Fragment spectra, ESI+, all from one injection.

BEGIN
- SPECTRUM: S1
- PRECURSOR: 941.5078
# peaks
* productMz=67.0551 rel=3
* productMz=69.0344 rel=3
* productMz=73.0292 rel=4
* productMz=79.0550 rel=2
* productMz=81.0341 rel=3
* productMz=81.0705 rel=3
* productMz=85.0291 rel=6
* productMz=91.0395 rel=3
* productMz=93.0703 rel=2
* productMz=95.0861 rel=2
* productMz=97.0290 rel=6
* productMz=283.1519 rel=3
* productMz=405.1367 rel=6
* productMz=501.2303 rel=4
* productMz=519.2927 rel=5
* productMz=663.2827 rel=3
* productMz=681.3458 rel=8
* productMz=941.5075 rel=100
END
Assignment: Likely formula C46H78O18 ([M+Na]+, ion C46H78NaO18+). Estimated probability 0.75. Energy setting: 27.5.
Peak assignments: 67.0551 C5H7+; 69.0344 C4H5O+; 73.0292 C3H5O2+; 79.0550 C6H7+; 81.0341 C5H5O+; 81.0705 C6H9+; 85.0291 C4H5O2+; 91.0395 C3H7O3+; 93.0703 C7H9+; 95.0861 C7H11+; 97.0290 C5H5O2+; 283.1519 C13H24NaO5+; 405.1367 C15H26NaO11+; 501.2303 C22H38NaO11+; 519.2927 C27H44NaO8+; 663.2827 C28H48NaO16+; 681.3458 C33H54NaO13+; 941.5075 C46H78NaO18+ (precursor)

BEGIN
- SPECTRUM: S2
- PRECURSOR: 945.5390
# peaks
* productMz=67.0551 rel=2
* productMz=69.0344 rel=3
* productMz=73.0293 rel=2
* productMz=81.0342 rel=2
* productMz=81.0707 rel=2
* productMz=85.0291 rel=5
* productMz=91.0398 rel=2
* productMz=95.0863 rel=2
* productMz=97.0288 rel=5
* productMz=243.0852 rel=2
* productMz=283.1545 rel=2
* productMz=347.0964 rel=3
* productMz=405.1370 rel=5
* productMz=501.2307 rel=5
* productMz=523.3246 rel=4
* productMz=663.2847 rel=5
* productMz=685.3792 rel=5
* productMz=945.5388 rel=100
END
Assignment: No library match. Formula: undetermined. Low-mass fragments fit 97.0288 C5H5O2+. Energy setting: 27.5.

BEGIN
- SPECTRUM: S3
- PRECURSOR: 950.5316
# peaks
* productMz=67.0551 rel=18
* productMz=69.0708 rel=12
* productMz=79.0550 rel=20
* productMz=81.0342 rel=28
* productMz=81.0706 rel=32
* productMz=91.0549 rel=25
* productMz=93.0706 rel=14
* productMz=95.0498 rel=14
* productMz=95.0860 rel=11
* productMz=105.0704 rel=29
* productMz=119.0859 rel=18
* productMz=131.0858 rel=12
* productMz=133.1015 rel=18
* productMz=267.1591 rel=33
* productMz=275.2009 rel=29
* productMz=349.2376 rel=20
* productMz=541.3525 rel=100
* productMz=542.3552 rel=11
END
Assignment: Likely formula C46H76O19 ([M+NH4]+, ion C46H80NO19+). Estimated probability 0.76. Energy setting: 27.5.
Peak assignments: 67.0551 C5H7+; 69.0708 C5H9+; 79.0550 C6H7+; 81.0342 C5H5O+; 81.0706 C6H9+; 91.0549 C7H7+; 93.0706 C7H9+; 95.0498 C6H7O+; 95.0860 C7H11+; 105.0704 C8H9+; 119.0859 C9H11+; 131.0858 C10H11+; 133.1015 C10H13+; 267.1591 C15H23O4+; 275.2009 C18H27O2+; 349.2376 C21H33O4+

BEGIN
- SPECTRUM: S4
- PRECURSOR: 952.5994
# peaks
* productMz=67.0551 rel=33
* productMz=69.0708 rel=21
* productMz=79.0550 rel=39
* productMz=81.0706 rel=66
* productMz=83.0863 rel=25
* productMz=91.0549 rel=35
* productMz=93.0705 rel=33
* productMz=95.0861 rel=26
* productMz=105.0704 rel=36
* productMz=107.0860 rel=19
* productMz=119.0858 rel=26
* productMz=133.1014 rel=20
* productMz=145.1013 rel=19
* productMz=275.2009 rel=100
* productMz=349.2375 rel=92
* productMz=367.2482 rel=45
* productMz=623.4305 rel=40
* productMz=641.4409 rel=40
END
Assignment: Likely formula C51H82O15 ([M+NH4]+, ion C51H86NO15+). Estimated probability 0.85. Energy setting: 27.5.
Peak assignments: 67.0551 C5H7+; 69.0708 C5H9+; 79.0550 C6H7+; 81.0706 C6H9+; 83.0863 C6H11+; 91.0549 C7H7+; 93.0705 C7H9+; 95.0861 C7H11+; 105.0704 C8H9+; 107.0860 C8H11+; 119.0858 C9H11+; 133.1014 C10H13+; 145.1013 C11H13+; 275.2009 C18H27O2+; 349.2375 C21H33O4+; 367.2482 C21H35O5+; 623.4305 C39H59O6+; 641.4409 C39H61O7+

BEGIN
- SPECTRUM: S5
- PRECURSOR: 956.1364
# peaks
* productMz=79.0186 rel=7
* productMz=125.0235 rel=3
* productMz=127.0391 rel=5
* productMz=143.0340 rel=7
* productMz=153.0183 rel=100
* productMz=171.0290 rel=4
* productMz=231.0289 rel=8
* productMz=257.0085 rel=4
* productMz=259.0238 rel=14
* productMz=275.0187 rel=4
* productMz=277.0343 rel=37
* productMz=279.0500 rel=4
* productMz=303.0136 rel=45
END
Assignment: Tentatively Tellimagrandin II, O=C(OC1OC2COC(=O)c3cc(O)c(O)c(O)c3-c3c(cc(O)c(O)c3O)C(=O)OC2C(OC(=O)c2cc(O)c(O)c(O)c2)C1OC(=O)c1cc(O)c(O)c(O)c1)c1cc(O)c(O)c(O)c1 or a related isomer (C41H30O26, [M+NH4]+). Class: Tannins. Estimated probability 0.52. Energy setting: 27.5.
Peak assignments: 79.0186 C5H3O+; 127.0391 C6H7O3+; 143.0340 C6H7O4+; 153.0183 C7H5O4+; 171.0290 C7H7O5+; 231.0289 C12H7O5+; 259.0238 C13H7O6+; 275.0187 C13H7O7+; 277.0343 C13H9O7+; 279.0500 C13H11O7+
Possible structures for C41H30O26 [M+NH4]+ (probability): Tellimagrandin II, O=C(OC1OC2COC(=O)c3cc(O)c(O)c(O)c3-c3c(cc(O)c(O)c3O)C(=O)OC2C(OC(=O)c2cc(O)c(O)c(O)c2)C1OC(=O)c1cc(O)c(O)c(O)c1)c1cc(O)c(O)c(O)c1 33%; Nupharin A, O=C(OCC1OC(OC(=O)c2cc(O)c(O)c(O)c2)C(OC(=O)c2cc(O)c(O)c(O)c2)C2OC(=O)c3cc(O)c(O)c(O)c3-c3c(cc(O)c(O)c3O)C(=O)OC12)c1cc(O)c(O)c(O)c1 17%; Punicafolin, O=C(OC1OC2COC(=O)c3cc(O)c(O)c(O)c3-c3c(cc(O)c(O)c3O)C(=O)OC(C2OC(=O)c2cc(O)c(O)c(O)c2)C1OC(=O)c1cc(O)c(O)c(O)c1)c1cc(O)c(O)c(O)c1 5%; O=C1C(O)=CC2C(=O)OC3C(OC(=O)c4cc(O)c(O)c(O)c4)OC(COC(=O)c4cc(O)c(O)c(O)c4)C(OC(=O)c4cc(O)c(O)c(O)c4C2=C1O)C3OC(=O)c1cc(O)c(O)c(O)c1 4%; something else 41%

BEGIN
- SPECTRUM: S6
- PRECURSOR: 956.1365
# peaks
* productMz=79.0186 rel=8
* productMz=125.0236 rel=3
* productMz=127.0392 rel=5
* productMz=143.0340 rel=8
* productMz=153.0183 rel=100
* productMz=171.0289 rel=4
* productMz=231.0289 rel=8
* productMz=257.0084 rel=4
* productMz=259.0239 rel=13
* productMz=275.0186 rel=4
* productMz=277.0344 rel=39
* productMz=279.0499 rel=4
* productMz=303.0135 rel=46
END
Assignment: Tentatively Tellimagrandin II, O=C(OC1OC2COC(=O)c3cc(O)c(O)c(O)c3-c3c(cc(O)c(O)c3O)C(=O)OC2C(OC(=O)c2cc(O)c(O)c(O)c2)C1OC(=O)c1cc(O)c(O)c(O)c1)c1cc(O)c(O)c(O)c1 or a related isomer (C41H30O26, [M+NH4]+). Class: Tannins. Estimated probability 0.52. Energy setting: 27.5.
Peak assignments: 79.0186 C5H3O+; 127.0392 C6H7O3+; 143.0340 C6H7O4+; 153.0183 C7H5O4+; 231.0289 C12H7O5+; 259.0239 C13H7O6+; 275.0186 C13H7O7+; 277.0344 C13H9O7+
Possible structures for C41H30O26 [M+NH4]+ (probability): Tellimagrandin II, O=C(OC1OC2COC(=O)c3cc(O)c(O)c(O)c3-c3c(cc(O)c(O)c3O)C(=O)OC2C(OC(=O)c2cc(O)c(O)c(O)c2)C1OC(=O)c1cc(O)c(O)c(O)c1)c1cc(O)c(O)c(O)c1 33%; Nupharin A, O=C(OCC1OC(OC(=O)c2cc(O)c(O)c(O)c2)C(OC(=O)c2cc(O)c(O)c(O)c2)C2OC(=O)c3cc(O)c(O)c(O)c3-c3c(cc(O)c(O)c3O)C(=O)OC12)c1cc(O)c(O)c(O)c1 17%; Punicafolin, O=C(OC1OC2COC(=O)c3cc(O)c(O)c(O)c3-c3c(cc(O)c(O)c3O)C(=O)OC(C2OC(=O)c2cc(O)c(O)c(O)c2)C1OC(=O)c1cc(O)c(O)c(O)c1)c1cc(O)c(O)c(O)c1 5%; O=C1C(O)=CC2C(=O)OC3C(OC(=O)c4cc(O)c(O)c(O)c4)OC(COC(=O)c4cc(O)c(O)c(O)c4)C(OC(=O)c4cc(O)c(O)c(O)c4C2=C1O)C3OC(=O)c1cc(O)c(O)c(O)c1 4%; something else 41%

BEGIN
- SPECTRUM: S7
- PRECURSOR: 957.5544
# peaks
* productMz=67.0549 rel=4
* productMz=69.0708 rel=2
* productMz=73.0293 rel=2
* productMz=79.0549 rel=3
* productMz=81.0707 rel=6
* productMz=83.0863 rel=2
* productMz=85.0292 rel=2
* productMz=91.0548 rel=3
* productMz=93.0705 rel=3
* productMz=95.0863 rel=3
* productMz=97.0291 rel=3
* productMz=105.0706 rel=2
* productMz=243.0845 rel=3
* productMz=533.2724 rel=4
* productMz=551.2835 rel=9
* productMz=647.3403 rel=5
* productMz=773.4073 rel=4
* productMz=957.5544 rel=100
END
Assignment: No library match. Formula: undetermined. Low-mass fragments fit 93.0705 C7H9+, 91.0548 C7H7+. Often a marker: 91.0548 (benzyl or tropylium); isomers are possible. Energy setting: 27.5.

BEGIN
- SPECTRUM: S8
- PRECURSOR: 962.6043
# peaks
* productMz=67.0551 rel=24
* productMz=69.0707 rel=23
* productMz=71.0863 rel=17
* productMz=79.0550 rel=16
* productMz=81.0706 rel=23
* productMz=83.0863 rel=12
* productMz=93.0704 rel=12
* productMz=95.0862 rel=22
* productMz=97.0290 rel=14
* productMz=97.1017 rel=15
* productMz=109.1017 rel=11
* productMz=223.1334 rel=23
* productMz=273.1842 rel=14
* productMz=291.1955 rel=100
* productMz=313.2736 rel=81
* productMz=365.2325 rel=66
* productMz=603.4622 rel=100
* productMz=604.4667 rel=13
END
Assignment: Tentative composition C49H88NO17+. Estimated probability 0.56. Energy setting: 27.5.
Peak assignments: 67.0551 C5H7+; 69.0707 C5H9+; 71.0863 C5H11+; 79.0550 C6H7+; 81.0706 C6H9+; 83.0863 C6H11+; 93.0704 C7H9+; 95.0862 C7H11+; 97.0290 C5H5O2+; 97.1017 C7H13+; 109.1017 C8H13+; 223.1334 C13H19O3+; 291.1955 C18H27O3+; 313.2736 C19H37O3+; 365.2325 C21H33O5+; 603.4622 C37H63O6+

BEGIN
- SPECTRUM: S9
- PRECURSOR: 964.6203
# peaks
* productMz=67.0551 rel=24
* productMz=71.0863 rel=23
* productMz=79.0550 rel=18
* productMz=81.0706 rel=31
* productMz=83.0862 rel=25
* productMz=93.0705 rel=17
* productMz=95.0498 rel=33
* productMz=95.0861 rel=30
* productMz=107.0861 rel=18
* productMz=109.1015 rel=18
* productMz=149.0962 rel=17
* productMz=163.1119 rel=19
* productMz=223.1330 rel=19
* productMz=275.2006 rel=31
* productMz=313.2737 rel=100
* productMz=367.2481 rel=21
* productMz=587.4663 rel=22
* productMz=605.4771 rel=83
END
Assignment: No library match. Formula: undetermined. Low-mass fragments fit 163.1119 C11H15O+, 149.0962 C10H13O+, 109.1015 C8H13+, 107.0861 C8H11+, 95.0861 C7H11+, 95.0498 C6H7O+. Energy setting: 27.5.

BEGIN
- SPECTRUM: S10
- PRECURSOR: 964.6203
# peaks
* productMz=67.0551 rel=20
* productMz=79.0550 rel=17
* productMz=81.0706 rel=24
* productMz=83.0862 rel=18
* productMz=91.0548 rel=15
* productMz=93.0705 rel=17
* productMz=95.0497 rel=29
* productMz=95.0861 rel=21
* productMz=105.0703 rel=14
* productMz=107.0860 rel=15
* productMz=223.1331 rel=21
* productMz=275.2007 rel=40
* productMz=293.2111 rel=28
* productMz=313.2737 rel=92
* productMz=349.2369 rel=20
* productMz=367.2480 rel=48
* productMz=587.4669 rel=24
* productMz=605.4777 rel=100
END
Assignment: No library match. Formula: undetermined. Low-mass fragments fit 107.0860 C8H11+, 105.0703 C8H9+, 95.0861 C7H11+, 95.0497 C6H7O+, 93.0705 C7H9+, 91.0548 C7H7+. Often a marker: 91.0548 (benzyl or tropylium); isomers are possible. Energy setting: 27.5.

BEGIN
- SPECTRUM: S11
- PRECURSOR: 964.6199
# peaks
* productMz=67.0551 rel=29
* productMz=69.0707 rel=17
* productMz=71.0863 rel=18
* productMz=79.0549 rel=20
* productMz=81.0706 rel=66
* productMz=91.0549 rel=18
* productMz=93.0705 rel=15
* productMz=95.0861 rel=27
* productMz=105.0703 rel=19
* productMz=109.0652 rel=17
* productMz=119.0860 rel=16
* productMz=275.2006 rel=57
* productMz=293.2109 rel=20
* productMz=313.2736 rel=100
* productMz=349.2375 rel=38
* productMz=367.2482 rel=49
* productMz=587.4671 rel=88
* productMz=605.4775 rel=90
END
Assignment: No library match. Formula: undetermined. Low-mass fragments fit 119.0860 C9H11+, 109.0652 C7H9O+, 105.0703 C8H9+, 95.0861 C7H11+, 93.0705 C7H9+, 91.0549 C7H7+. Often a marker: 91.0549 (benzyl or tropylium); isomers are possible. Energy setting: 27.5.

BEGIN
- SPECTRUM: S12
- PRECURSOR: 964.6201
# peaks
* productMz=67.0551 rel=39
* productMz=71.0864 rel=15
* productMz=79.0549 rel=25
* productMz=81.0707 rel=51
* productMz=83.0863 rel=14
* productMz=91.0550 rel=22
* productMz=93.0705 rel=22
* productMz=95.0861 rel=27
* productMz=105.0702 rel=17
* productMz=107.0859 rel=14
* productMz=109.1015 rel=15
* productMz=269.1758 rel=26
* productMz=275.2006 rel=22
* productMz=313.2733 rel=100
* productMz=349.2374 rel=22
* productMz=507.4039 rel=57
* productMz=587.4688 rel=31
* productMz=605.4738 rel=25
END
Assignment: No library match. Formula: undetermined. Low-mass fragments fit 109.1015 C8H13+, 107.0859 C8H11+, 105.0702 C8H9+, 95.0861 C7H11+. Energy setting: 27.5.

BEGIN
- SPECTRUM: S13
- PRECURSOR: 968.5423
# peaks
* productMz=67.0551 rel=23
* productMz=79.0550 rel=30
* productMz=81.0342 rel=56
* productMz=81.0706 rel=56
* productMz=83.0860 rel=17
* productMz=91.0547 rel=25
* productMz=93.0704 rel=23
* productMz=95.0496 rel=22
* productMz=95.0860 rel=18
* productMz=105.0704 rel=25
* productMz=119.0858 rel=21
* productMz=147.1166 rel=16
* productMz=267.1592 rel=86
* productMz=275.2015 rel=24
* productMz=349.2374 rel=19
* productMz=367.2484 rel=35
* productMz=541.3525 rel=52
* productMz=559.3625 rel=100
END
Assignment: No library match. Formula: undetermined. Low-mass fragments fit 147.1166 C11H15+, 119.0858 C9H11+, 105.0704 C8H9+, 95.0860 C7H11+, 95.0496 C6H7O+, 93.0704 C7H9+, 91.0547 C7H7+, 83.0860 C6H11+. Often a marker: 91.0547 (benzyl or tropylium); isomers are possible. Energy setting: 27.5.

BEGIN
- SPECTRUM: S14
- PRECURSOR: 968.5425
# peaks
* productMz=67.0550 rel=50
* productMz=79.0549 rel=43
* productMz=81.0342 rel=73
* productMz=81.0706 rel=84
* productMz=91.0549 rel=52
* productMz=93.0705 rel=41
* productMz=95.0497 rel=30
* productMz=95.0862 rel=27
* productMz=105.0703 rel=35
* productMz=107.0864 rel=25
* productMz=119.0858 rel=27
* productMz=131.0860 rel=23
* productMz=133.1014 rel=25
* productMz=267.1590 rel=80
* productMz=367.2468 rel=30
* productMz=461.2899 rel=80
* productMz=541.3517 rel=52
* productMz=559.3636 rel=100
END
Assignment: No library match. Formula: undetermined. Low-mass fragments fit 133.1014 C10H13+, 131.0860 C10H11+, 119.0858 C9H11+, 105.0703 C8H9+, 95.0862 C7H11+, 95.0497 C6H7O+, 93.0705 C7H9+. Energy setting: 27.5.

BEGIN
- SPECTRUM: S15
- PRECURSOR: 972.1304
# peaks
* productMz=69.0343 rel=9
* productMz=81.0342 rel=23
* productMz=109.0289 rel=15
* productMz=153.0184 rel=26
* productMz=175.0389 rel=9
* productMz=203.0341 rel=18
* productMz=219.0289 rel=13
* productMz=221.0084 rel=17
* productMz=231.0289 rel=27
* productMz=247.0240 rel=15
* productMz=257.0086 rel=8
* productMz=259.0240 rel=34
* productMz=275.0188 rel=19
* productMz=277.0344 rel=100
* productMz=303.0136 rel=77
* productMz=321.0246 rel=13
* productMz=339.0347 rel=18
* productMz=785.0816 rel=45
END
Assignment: Tentatively O=C(O)CC1C(=O)Oc2c(O)c(O)cc3c2C1C(O)C(=O)OC1C2COC(=O)c4cc(O)c(O)c(O)c4-c4c(cc(O)c(O)c4O)C(=O)OC1C(OC3=O)C(OC(=O)c1cc(O)c(O)c(O)c1)O2 or a related isomer (C41H30O27, [M+NH4]+). Class: Tannins. Estimated probability 0.53. Energy setting: 27.5.
Peak assignments: 69.0343 C4H5O+; 81.0342 C5H5O+; 109.0289 C6H5O2+; 153.0184 C7H5O4+; 175.0389 C10H7O3+; 203.0341 C11H7O4+; 219.0289 C11H7O5+; 231.0289 C12H7O5+; 247.0240 C12H7O6+; 259.0240 C13H7O6+; 275.0188 C13H7O7+; 277.0344 C13H9O7+; 321.0246 C14H9O9+; 339.0347 C14H11O10+
Possible structures for C41H30O27 [M+NH4]+ (probability): Chebulagic acid, O=C(O)CC1C(=O)OC2C3COC(=O)c4cc(O)c(O)c(O)c4-c4c(cc(O)c(O)c4O)C(=O)OC2C(OC(=O)c2cc(O)c(O)c4c2C1C(O)C(=O)O4)C(OC(=O)c1cc(O)c(O)c(O)c1)O3 30%; O=COCC1C(=O)OC2C3COC(=O)c4cc(O)c(O)c(O)c4-c4c(cc(O)c(O)c4O)C(=O)OC2C(OC(=O)c2cc(O)c(O)c4c2C1C(O)C(=O)O4)C(OC(=O)c1cc(O)c(O)c(O)c1)O3 7%; O=C(O)CC1C(=O)OC2C3COC(=O)c4cc(c(O)c(O)c4O)-c4c(cc(O)c(O)c4O)C(=O)OC2C(OC(=O)c2cc(O)c(O)c4c2C1C(O)C(=O)O4)C(OC(=O)c1cc(O)c(O)c(O)c1)O3 7%; O=C(O)CC1C(=O)OC2C3COC(=O)c4cc(O)c(O)c(O)c4-c4c(cc(O)c(O)c4O)C(=O)OC2C(OC(=O)c2cc(O)c(O)c4c2C1C(C(=O)O)O4)C(OC(=O)c1cc(O)c(O)c(O)c1)O3 7%; O=C(O)CC1C(=O)Oc2c(O)c(O)cc3c2C1C(O)C(=O)OC1C2COC(=O)c4cc(O)c(O)c(O)c4-c4c(cc(O)c(O)c4O)C(=O)OC1C(OC3=O)C(OC(=O)c1cc(O)c(O)c(O)c1)O2 7%; something else 42%

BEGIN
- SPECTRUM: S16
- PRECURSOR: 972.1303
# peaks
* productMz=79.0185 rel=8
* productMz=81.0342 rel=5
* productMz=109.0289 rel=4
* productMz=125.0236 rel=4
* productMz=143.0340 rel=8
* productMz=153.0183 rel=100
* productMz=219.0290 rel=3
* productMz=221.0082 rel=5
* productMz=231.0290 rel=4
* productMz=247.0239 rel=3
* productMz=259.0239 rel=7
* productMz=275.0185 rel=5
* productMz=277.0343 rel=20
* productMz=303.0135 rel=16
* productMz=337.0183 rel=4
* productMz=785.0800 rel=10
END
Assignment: Likely formula C41H30O27 ([M+NH4]+, ion C41H34NO27+). Class: Tannins. Estimated probability 0.90. Energy setting: 27.5.
Peak assignments: 79.0185 C5H3O+; 81.0342 C5H5O+; 143.0340 C6H7O4+; 153.0183 C7H5O4+; 231.0290 C12H7O5+; 259.0239 C13H7O6+; 275.0185 C13H7O7+; 277.0343 C13H9O7+

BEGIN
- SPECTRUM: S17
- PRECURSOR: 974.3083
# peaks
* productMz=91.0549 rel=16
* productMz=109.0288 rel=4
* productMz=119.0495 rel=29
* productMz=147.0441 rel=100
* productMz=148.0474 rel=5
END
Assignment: Likely formula C49H48O20 ([M+NH4]+, ion C49H52NO20+). Estimated probability 0.83. Energy setting: 27.5.
Peak assignments: 91.0549 C7H7+; 109.0288 C6H5O2+; 119.0495 C8H7O+; 147.0441 C9H7O2+

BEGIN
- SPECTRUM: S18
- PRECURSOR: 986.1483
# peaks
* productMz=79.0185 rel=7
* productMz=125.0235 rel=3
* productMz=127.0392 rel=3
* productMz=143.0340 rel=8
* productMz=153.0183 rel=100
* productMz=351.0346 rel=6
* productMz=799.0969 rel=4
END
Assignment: Tentative composition C42H36NO27+. Class: Tannins. Estimated probability 0.57. Energy setting: 27.5.
Peak assignments: 79.0185 C5H3O+; 143.0340 C6H7O4+; 153.0183 C7H5O4+; 351.0346 C15H11O10+

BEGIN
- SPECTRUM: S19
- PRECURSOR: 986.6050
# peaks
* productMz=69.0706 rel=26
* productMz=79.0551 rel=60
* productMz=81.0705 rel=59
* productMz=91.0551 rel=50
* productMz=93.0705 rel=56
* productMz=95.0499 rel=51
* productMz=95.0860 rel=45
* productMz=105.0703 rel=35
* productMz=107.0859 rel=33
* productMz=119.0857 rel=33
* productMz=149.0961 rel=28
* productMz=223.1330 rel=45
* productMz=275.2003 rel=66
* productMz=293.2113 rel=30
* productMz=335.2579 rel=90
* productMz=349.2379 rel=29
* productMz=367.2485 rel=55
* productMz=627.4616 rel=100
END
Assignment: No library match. Formula: undetermined. Low-mass fragments fit 149.0961 C10H13O+, 119.0857 C9H11+, 107.0859 C8H11+, 105.0703 C8H9+, 95.0860 C7H11+, 93.0705 C7H9+. Energy setting: 27.5.

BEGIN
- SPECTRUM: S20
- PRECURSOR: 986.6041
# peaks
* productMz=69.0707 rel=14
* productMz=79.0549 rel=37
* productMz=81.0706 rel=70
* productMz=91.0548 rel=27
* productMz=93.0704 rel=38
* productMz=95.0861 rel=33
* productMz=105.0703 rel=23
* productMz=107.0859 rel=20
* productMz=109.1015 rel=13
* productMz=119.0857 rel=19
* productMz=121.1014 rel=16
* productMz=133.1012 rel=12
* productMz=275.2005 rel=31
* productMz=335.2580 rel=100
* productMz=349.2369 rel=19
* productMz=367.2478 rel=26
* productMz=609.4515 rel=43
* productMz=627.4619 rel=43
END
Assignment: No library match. Formula: undetermined. Low-mass fragments fit 133.1012 C10H13+, 121.1014 C9H13+, 119.0857 C9H11+, 109.1015 C8H13+, 107.0859 C8H11+, 105.0703 C8H9+, 95.0861 C7H11+, 93.0704 C7H9+, 91.0548 C7H7+. Often a marker: 91.0548 (benzyl or tropylium); isomers are possible. Energy setting: 27.5.

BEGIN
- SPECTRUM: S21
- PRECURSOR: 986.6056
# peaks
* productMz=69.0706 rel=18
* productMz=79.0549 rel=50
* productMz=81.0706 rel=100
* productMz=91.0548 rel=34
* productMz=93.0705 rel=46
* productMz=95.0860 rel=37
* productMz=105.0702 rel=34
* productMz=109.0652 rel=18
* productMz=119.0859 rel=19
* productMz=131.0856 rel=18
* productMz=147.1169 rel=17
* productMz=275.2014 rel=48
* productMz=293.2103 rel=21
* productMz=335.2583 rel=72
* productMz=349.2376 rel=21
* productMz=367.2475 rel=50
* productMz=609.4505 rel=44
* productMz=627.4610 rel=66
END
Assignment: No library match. Formula: undetermined. Low-mass fragments fit 147.1169 C11H15+, 131.0856 C10H11+, 119.0859 C9H11+, 109.0652 C7H9O+, 105.0702 C8H9+, 95.0860 C7H11+, 93.0705 C7H9+, 91.0548 C7H7+. Often a marker: 91.0548 (benzyl or tropylium); isomers are possible. Energy setting: 27.5.

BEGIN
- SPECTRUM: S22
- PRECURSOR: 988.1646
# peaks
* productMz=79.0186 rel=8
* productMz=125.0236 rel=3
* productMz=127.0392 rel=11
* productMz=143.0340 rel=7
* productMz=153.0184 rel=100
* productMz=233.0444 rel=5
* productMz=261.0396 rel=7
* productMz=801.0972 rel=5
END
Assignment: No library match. Formula: undetermined. Low-mass fragments fit 143.0340 C6H7O4+, 127.0392 C6H7O3+. Energy setting: 27.5.

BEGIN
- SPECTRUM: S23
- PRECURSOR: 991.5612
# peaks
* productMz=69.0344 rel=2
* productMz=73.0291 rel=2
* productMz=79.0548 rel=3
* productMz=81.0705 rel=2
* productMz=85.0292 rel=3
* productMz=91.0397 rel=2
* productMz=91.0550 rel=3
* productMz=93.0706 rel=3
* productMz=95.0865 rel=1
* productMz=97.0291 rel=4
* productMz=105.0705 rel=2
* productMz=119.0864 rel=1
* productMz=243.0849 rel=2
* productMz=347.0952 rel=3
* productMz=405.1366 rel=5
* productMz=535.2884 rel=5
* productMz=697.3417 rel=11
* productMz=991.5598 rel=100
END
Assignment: Tentative composition C51H84NaO17+. Estimated probability 0.56. Energy setting: 27.5.
Peak assignments: 69.0344 C4H5O+; 73.0291 C3H5O2+; 79.0548 C6H7+; 81.0705 C6H9+; 85.0292 C4H5O2+; 91.0397 C3H7O3+; 91.0550 C7H7+; 93.0706 C7H9+; 95.0865 C7H11+; 97.0291 C5H5O2+; 105.0705 C8H9+; 119.0864 C9H11+; 243.0849 C9H16NaO6+; 347.0952 C12H20NaO10+; 405.1366 C15H26NaO11+; 697.3417 C33H54NaO14+; 991.5598 C51H84NaO17+ (precursor)

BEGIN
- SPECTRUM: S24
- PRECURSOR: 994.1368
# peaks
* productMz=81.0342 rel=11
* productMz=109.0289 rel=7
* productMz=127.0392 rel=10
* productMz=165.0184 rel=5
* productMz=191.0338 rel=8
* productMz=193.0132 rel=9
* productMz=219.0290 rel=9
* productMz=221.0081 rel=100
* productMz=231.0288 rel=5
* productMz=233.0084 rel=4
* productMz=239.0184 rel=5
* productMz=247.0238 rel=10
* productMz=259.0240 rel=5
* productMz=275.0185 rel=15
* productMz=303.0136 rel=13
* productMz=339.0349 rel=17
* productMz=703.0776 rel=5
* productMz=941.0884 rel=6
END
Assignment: Likely formula C40H32O29 ([M+NH4]+, ion C40H36NO29+). Class: Tannins. Estimated probability 0.72. Energy setting: 27.5.
Peak assignments: 81.0342 C5H5O+; 109.0289 C6H5O2+; 127.0392 C6H7O3+; 165.0184 C8H5O4+; 191.0338 C10H7O4+; 193.0132 C9H5O5+; 219.0290 C11H7O5+; 231.0288 C12H7O5+; 239.0184 C10H7O7+; 247.0238 C12H7O6+; 259.0240 C13H7O6+; 275.0185 C13H7O7+; 339.0349 C14H11O10+; 703.0776 C30H23O20+; 941.0884 C40H29O27+ (loss of 2 H2O + NH3)

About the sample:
Species named by the depositors: Persicaria chinensis
Acquired on: Q Exactive
Dataset: Reference metabolome of Persicaria chinensis, several tissues, redundant spectra removed
